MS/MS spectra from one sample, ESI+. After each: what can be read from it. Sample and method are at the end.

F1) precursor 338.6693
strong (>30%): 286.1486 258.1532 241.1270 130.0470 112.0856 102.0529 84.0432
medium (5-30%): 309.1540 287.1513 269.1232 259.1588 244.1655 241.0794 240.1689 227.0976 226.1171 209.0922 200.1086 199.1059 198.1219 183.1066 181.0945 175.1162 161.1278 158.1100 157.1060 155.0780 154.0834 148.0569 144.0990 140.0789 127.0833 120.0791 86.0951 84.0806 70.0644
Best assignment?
Small ions: 86.0951 C5H12N+, 84.0806 C5H10N+, 70.0644 C4H8N+. Formula: undetermined. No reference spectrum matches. Eluted at 38 s.

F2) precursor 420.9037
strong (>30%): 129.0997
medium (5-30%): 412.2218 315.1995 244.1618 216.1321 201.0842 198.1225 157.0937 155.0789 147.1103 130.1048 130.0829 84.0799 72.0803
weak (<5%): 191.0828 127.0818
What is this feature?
Small ions: 84.0799 C5H10N+, 72.0803 C4H10N+. Possible markers: 84.0799 (lysine or pipecolate immonium). Formula: undetermined. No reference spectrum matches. Eluted at 44 s.

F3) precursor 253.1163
strong (>30%): 120.0788
medium (5-30%): 195.1091 166.0860 [C9H12NO2+ (loss of C3H5NO2)] 131.0469 121.0818 103.0537 [C8H7+]
weak (<5%): 207.1048 196.1097 149.0565 125.0702 107.0488 84.0790 60.0449
What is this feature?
[M+H]+ of C12H16N2O4; a weak lead is Ser-phe, NC(CO)C(=O)NC(Cc1ccccc1)C(=O)O or something close to it. Class: Carboxylic acids and derivatives. Eluted at 52 s.
Structure candidates for C12H16N2O4 [M+H]+, most likely first: Ser-phe, NC(CO)C(=O)NC(Cc1ccccc1)C(=O)O (0.66); not listed (0.34)

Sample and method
Organism or sample type: Mus musculus
Acquired on: impact
Study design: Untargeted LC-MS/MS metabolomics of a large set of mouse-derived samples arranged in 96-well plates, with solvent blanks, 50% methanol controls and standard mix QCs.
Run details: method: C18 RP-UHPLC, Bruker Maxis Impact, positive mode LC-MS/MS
